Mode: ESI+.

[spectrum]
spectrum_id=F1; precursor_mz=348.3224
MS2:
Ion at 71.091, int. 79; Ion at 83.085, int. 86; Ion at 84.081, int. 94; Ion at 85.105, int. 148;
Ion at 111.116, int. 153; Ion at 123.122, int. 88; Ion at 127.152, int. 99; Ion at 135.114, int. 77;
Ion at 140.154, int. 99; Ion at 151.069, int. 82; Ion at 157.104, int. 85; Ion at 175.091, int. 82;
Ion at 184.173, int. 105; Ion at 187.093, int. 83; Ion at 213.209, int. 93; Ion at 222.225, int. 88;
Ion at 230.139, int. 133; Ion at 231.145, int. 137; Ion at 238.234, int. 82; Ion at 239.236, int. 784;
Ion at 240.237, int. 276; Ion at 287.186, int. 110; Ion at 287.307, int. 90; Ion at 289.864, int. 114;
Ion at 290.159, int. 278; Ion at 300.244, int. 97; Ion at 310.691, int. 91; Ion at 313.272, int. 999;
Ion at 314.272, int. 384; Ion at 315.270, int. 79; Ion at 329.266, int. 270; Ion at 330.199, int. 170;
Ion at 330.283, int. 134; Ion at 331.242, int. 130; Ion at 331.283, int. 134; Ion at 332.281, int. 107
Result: Low-mass fragments fit 111.116 C8H15+, 84.081 C5H10N+, 83.085 C6H11+. No formula scored well. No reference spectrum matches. Retention time: 17.8 min.

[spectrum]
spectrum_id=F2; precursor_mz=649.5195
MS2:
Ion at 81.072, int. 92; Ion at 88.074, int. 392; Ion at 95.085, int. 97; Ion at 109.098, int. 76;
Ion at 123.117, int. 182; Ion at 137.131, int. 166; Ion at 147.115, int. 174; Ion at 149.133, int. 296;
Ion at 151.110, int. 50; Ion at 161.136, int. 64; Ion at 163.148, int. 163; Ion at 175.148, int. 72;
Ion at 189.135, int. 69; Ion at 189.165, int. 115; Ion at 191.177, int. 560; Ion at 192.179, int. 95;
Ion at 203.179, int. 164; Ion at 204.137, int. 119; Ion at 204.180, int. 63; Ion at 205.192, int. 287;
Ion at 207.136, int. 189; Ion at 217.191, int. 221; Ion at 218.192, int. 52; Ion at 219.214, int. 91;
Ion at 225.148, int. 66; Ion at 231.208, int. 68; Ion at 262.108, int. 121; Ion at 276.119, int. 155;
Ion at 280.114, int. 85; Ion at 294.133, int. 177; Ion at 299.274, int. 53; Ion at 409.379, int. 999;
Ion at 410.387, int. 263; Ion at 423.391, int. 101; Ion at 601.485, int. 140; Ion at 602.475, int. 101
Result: Low-mass fragments fit 149.133 C11H17+, 88.074 C4H10NO+, 81.072 C6H9+. No formula scored well. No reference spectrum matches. Retention time: 17.8 min.

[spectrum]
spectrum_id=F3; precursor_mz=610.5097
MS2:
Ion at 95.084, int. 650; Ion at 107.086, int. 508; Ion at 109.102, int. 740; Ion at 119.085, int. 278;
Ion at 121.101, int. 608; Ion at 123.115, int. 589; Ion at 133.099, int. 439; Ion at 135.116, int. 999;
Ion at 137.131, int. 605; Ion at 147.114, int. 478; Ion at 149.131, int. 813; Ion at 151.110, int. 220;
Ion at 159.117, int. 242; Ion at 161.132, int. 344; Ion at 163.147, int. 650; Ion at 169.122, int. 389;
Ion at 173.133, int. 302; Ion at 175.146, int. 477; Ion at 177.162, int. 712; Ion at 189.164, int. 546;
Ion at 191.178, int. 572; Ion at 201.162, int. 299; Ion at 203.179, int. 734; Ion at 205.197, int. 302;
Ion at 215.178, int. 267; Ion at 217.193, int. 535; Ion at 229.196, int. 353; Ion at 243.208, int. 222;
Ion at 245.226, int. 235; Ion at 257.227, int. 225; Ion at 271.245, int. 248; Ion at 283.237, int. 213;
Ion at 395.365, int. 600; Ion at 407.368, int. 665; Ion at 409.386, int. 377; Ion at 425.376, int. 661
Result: Low-mass fragments fit 109.102 C8H13+, 107.086 C8H11+. No formula scored well. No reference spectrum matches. Retention time: 18.3 min.

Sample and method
Organism or sample type: Euphorbia lathyris
Mass spectrometer: Maxis II q-TOF
Preparation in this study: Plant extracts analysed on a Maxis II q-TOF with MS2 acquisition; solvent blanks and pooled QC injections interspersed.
Material: stem
Study: Various plant parts
Tags: Euphorbia, LC-MS
